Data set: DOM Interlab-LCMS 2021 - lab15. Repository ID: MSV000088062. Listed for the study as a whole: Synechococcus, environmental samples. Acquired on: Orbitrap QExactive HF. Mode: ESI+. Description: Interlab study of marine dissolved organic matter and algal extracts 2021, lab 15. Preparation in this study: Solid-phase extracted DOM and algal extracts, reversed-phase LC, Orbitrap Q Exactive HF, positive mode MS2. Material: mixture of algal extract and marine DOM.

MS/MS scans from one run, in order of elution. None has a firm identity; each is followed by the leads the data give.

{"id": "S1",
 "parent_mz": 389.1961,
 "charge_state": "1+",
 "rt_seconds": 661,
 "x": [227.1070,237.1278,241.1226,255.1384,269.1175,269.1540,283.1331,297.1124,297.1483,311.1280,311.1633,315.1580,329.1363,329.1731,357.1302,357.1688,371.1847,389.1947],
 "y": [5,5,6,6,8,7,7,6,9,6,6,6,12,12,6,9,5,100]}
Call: Likely formula C22H28O6 ([M+H]+, ion C22H29O6+). Estimated probability 0.77.
Peaks: 389.1947: C22H29O6+ (precursor); 371.1847: C22H27O5+; 311.1280: C19H19O4+; 297.1483: C19H21O3+; 283.1331: C18H19O3+; 269.1540: C18H21O2+; 269.1175: C17H17O3+; 255.1384: C17H19O2+; 241.1226: C16H17O2+; 237.1278: C17H17O+; 227.1070: C15H15O2+

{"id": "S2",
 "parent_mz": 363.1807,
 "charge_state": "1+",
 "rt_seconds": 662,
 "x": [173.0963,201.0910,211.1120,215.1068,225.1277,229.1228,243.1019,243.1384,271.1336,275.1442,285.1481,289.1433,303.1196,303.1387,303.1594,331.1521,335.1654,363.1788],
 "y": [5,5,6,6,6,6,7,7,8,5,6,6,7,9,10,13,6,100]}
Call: Likely formula C20H26O6 ([M+H]+, ion C20H27O6+). Estimated probability 0.81.
Peaks: 363.1788: C20H27O6+ (precursor); 303.1594: C18H23O4+; 289.1433: C17H21O4+; 285.1481: C18H21O3+; 271.1336: C17H19O3+; 243.1384: C16H19O2+; 243.1019: C15H15O3+; 229.1228: C15H17O2+; 225.1277: C16H17O+; 215.1068: C14H15O2+; 211.1120: C15H15O+; 201.0910: C13H13O2+; 173.0963: C12H13O+

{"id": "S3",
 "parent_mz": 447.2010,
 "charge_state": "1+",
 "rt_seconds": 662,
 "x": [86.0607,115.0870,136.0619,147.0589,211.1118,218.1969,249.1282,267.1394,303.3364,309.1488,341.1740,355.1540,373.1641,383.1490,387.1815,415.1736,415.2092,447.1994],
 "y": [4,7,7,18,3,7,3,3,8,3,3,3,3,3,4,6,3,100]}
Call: Mass differences fit C2H4O2 to 387.1815, C6H12O6 to 267.1394. Low-mass fragments fit 136.0619 C5H6N5+, 115.0870 C5H11N2O+, 86.0607 C4H8NO+.

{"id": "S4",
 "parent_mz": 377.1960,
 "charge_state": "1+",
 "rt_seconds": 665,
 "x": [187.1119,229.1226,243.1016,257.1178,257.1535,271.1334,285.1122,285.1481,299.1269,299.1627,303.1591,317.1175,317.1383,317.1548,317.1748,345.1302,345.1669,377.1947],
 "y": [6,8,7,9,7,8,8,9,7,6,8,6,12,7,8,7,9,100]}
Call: Likely formula C21H28O6 ([M+H]+, ion C21H29O6+). Estimated probability 0.85.
Peaks: 377.1947: C21H29O6+ (precursor); 317.1748: C19H25O4+; 317.1383: C18H21O5+; 303.1591: C18H23O4+; 285.1481: C18H21O3+; 271.1334: C17H19O3+; 257.1535: C17H21O2+; 257.1178: C16H17O3+; 243.1016: C15H15O3+; 229.1226: C15H17O2+; 187.1119: C13H15O+

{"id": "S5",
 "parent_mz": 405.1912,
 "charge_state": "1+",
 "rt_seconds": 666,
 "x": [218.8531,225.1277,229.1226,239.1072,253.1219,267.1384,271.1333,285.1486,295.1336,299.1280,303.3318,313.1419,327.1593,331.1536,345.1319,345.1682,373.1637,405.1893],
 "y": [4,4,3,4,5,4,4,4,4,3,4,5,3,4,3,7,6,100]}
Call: Best ion formula, uncertain: C22H29O7+. Estimated probability 0.81.
Candidates for C22H28O7 [M+H]+, with the chance of each: COC(=O)C1CC(OC)C(=O)C2C1(C)CCC1C(=O)OC(c3ccoc3)CC12C (0.19); something else (0.81)
Peaks: 405.1893: C22H29O7+ (precursor); 331.1536: C19H23O5+; 327.1593: C20H23O4+; 299.1280: C18H19O4+; 295.1336: C19H19O3+; 285.1486: C18H21O3+; 271.1333: C17H19O3+; 267.1384: C18H19O2+; 253.1219: C17H17O2+; 239.1072: C16H15O2+; 229.1226: C15H17O2+; 225.1277: C16H17O+

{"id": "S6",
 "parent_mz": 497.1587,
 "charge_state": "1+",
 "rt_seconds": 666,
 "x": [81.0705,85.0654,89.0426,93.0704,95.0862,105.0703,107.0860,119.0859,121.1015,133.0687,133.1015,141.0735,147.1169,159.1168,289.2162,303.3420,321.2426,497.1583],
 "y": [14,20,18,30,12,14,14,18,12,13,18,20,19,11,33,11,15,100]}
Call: Low-mass fragments fit 159.1168 C12H15+, 147.1169 C11H15+, 133.1015 C10H13+, 121.1015 C9H13+, 119.0859 C9H11+, 107.0860 C8H11+, 105.0703 C8H9+, 95.0862 C7H11+, 93.0704 C7H9+, 85.0654 C5H9O+, 81.0705 C6H9+. Formula candidates: C22H29N2O9S+ (score 0.13, explains 87%).

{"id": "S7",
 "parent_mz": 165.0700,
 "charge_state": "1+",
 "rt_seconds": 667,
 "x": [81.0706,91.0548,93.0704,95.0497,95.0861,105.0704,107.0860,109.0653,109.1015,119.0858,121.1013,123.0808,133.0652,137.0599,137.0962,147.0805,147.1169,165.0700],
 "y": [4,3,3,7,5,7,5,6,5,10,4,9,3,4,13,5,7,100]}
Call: Low-mass fragments fit 91.0548 C7H7+.

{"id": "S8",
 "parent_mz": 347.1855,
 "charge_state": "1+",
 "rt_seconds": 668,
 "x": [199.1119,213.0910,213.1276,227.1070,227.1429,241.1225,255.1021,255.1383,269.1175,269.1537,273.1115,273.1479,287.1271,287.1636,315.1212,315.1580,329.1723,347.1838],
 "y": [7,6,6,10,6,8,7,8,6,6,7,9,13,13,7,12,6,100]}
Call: Unknown.

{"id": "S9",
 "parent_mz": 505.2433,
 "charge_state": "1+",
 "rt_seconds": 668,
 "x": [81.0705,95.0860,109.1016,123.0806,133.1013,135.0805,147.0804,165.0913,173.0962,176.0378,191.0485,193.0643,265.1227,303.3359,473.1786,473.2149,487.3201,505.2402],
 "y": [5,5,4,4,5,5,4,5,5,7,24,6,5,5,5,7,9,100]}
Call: Low-mass fragments fit 135.0805 C9H11O+, 133.1013 C10H13+, 123.0806 C8H11O+, 109.1016 C8H13+, 95.0860 C7H11+, 81.0705 C6H9+.

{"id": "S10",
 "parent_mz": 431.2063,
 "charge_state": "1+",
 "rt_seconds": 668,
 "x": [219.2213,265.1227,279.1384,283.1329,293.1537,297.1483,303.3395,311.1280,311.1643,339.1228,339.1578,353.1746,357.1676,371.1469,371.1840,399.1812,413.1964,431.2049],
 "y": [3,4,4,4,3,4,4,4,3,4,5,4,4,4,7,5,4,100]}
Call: Composition C24H31O7+; not identified further. Estimated probability 0.96.
Peaks: 431.2049: C24H31O7+ (precursor); 413.1964: C24H29O6+; 399.1812: C23H27O6+; 353.1746: C22H25O4+; 311.1643: C20H23O3+; 311.1280: C19H19O4+; 297.1483: C19H21O3+; 293.1537: C20H21O2+; 283.1329: C18H19O3+; 279.1384: C19H19O2+; 265.1227: C18H17O2+

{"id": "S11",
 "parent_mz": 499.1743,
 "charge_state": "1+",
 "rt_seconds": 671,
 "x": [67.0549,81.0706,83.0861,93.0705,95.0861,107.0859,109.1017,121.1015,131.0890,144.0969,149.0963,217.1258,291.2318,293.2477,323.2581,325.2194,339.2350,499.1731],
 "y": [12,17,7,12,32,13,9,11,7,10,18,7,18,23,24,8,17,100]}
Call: Low-mass fragments fit 149.0963 C10H13O+, 121.1015 C9H13+, 109.1017 C8H13+, 107.0859 C8H11+, 95.0861 C7H11+, 93.0705 C7H9+, 83.0861 C6H11+, 81.0706 C6H9+, 67.0549 C5H7+.

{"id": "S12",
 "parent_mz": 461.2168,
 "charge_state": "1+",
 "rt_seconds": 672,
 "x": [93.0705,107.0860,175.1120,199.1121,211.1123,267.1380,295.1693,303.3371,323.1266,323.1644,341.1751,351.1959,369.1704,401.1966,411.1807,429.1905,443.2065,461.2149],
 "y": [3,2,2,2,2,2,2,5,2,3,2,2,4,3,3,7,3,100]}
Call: Mass differences fit H2O to 443.2065, CH4O to 429.1905, C2H4O2 to 401.1966. Low-mass fragments fit 107.0860 C8H11+, 93.0705 C7H9+.

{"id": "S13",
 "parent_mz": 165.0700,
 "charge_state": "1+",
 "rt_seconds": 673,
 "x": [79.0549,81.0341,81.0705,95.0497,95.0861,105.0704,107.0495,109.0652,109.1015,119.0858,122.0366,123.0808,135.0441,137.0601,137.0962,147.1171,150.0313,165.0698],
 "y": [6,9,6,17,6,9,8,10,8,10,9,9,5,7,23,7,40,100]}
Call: Unassigned.

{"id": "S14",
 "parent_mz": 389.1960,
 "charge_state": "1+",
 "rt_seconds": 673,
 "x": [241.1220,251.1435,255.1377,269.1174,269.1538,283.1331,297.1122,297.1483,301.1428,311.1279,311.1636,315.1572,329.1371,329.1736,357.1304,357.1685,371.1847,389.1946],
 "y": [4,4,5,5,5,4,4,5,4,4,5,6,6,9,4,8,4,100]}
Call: Likely formula C22H28O6 ([M+H]+, ion C22H29O6+). Estimated probability 0.77.
Peaks: 389.1946: C22H29O6+ (precursor); 371.1847: C22H27O5+; 311.1636: C20H23O3+; 311.1279: C19H19O4+; 301.1428: C18H21O4+; 297.1483: C19H21O3+; 283.1331: C18H19O3+; 269.1538: C18H21O2+; 269.1174: C17H17O3+; 255.1377: C17H19O2+; 251.1435: C18H19O+; 241.1220: C16H17O2+

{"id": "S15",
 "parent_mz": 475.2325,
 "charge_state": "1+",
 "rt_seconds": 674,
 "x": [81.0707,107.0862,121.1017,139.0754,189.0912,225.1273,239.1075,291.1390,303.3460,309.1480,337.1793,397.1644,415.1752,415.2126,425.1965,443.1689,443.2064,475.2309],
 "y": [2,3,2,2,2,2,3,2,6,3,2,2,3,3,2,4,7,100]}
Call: Best ion formula, uncertain: C26H35O8+. Estimated probability 0.89.
Peaks: 475.2309: C26H35O8+ (precursor); 443.2064: C25H31O7+; 425.1965: C25H29O6+; 415.2126: C24H31O6+; 415.1752: C23H27O7+; 397.1644: C23H25O6+; 337.1793: C22H25O3+; 309.1480: C20H21O3+; 239.1075: C16H15O2+; 225.1273: C16H17O+; 189.0912: C12H13O2+; 139.0754: C8H11O2+; 121.1017: C9H13+; 107.0862: C8H11+; 81.0707: C6H9+

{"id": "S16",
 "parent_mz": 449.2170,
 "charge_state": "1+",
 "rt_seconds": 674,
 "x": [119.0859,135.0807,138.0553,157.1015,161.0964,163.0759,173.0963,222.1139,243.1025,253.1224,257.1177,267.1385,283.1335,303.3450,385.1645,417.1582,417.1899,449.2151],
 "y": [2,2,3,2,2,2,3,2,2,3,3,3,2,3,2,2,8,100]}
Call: Low-mass fragments fit 157.1015 C12H13+, 138.0553 C7H8NO2+, 135.0807 C9H11O+, 119.0859 C9H11+.

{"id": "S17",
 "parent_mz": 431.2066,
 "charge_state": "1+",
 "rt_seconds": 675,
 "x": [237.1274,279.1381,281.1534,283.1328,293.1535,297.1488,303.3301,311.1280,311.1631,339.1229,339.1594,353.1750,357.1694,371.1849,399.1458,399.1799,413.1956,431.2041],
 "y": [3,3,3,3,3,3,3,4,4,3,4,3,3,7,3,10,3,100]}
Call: No confident match or formula.

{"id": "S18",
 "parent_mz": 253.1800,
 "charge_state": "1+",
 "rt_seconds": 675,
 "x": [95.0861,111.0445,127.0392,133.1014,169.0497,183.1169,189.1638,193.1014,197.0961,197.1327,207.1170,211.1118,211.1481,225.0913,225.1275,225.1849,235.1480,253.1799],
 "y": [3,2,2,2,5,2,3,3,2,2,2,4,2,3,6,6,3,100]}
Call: Composition C15H25O3+; not identified further.

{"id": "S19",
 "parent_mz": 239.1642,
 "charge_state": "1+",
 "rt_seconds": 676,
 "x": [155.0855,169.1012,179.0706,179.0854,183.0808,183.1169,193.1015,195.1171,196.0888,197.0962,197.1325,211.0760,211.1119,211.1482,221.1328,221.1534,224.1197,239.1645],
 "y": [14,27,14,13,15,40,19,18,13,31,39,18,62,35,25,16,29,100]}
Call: Best ion formula, uncertain: C14H23O3+.

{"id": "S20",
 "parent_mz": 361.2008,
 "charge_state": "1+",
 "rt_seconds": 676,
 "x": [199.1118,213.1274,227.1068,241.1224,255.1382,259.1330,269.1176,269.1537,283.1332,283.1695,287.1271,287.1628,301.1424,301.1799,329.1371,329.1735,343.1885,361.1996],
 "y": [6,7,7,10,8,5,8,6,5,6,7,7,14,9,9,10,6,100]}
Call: Composition C21H29O5+; not identified further. Estimated probability 0.99.
Peaks: 361.1996: C21H29O5+ (precursor); 301.1799: C19H25O3+; 283.1695: C19H23O2+; 283.1332: C18H19O3+; 269.1537: C18H21O2+; 259.1330: C16H19O3+; 255.1382: C17H19O2+; 241.1224: C16H17O2+; 227.1068: C15H15O2+; 213.1274: C15H17O+; 199.1118: C14H15O+

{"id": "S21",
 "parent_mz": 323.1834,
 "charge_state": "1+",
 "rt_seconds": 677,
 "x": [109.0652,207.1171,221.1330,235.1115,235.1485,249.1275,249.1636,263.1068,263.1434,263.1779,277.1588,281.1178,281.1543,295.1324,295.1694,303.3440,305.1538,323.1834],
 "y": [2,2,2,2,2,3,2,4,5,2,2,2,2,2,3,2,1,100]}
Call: Reads as calcium adduct ion (CaC16H31N2S+). Estimated probability 0.54.

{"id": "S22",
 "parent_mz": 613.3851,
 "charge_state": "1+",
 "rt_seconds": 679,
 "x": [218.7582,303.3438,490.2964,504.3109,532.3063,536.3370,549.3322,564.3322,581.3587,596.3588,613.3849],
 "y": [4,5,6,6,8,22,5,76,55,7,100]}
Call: Mass differences fit CH4O to 581.3587. Formula candidates: C35H53N2O7+ (score 0.78, explains 85%). If right, neutral C35H49NO7, [M+NH4]+. Under C35H53N2O7+: peaks explained: 596.3588 C35H50NO7+, 581.3587 C34H49N2O6+, 564.3322 C34H46NO6+, 549.3322 C33H45N2O5+, 536.3370 C33H46NO5+, 532.3063 C33H42NO5+, 504.3109 C32H42NO4+.

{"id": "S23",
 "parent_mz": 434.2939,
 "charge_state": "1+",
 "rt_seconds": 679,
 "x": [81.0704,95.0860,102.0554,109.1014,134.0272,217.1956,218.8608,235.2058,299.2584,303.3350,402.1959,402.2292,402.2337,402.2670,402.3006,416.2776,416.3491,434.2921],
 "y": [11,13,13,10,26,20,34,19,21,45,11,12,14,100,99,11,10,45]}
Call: Composition C22H44NO5S+; not identified further. This scan alone may not settle the call.

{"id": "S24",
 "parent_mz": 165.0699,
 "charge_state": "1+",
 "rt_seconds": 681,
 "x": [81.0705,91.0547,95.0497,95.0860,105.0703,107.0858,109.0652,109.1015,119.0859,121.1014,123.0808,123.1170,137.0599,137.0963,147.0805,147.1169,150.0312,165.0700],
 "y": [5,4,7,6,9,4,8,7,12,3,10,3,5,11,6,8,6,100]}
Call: Low-mass fragments fit 91.0547 C7H7+.

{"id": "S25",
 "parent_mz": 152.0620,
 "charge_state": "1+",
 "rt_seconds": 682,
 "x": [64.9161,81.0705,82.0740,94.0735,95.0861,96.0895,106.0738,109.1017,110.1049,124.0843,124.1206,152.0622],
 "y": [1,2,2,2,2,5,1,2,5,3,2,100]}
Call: Unassigned.
